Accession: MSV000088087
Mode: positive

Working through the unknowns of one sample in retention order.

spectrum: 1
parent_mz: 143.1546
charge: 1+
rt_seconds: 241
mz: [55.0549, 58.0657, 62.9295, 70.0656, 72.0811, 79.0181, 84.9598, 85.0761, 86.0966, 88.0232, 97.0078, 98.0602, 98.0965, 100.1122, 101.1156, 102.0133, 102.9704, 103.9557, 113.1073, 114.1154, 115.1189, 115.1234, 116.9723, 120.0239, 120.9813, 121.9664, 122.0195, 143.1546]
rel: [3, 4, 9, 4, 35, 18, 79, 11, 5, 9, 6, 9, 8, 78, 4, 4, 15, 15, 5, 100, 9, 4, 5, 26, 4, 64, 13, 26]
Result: Likely formula C8H18N2 ([M+H]+, ion C8H19N2+).

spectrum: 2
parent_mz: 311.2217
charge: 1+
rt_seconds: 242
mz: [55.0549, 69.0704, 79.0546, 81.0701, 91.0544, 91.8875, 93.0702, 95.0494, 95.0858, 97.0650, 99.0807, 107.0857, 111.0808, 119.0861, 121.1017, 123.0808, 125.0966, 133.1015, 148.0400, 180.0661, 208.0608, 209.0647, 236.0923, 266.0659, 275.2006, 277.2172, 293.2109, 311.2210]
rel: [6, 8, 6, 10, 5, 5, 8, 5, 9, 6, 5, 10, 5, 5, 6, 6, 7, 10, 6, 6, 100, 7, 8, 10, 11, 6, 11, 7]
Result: The ion is C18H31O4+. This scan alone may not settle the call. Much of the strong signal is not assigned to this ion.

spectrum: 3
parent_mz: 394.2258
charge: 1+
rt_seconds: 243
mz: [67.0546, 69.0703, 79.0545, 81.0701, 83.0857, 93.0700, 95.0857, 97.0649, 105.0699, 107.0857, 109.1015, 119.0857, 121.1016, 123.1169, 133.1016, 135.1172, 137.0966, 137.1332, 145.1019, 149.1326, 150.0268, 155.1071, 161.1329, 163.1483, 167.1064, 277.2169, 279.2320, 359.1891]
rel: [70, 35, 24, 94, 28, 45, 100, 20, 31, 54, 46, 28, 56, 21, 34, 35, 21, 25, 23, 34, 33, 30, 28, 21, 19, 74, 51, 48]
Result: Likely formula C18H32O6S ([M+NH4]+, ion C18H36NO6S+).
Peak formulas, by exact mass: 67.0546 C5H7+; 69.0703 C5H9+; 79.0545 C6H7+; 81.0701 C6H9+; 83.0857 C6H11+; 93.0700 C7H9+; 95.0857 C7H11+; 97.0649 C6H9O+; 105.0699 C8H9+; 107.0857 C8H11+; 109.1015 C8H13+; 119.0857 C9H11+; 121.1016 C9H13+; 123.1169 C9H15+; 133.1016 C10H13+; 135.1172 C10H15+; 137.0966 C9H13O+; 137.1332 C10H17+; 145.1019 C11H13+; 149.1326 C11H17+; 155.1071 C9H15O2+; 161.1329 C12H17+; 163.1483 C12H19+; 167.1064 C10H15O2+; 359.1891 C18H31O5S+ loss of H2O + NH3
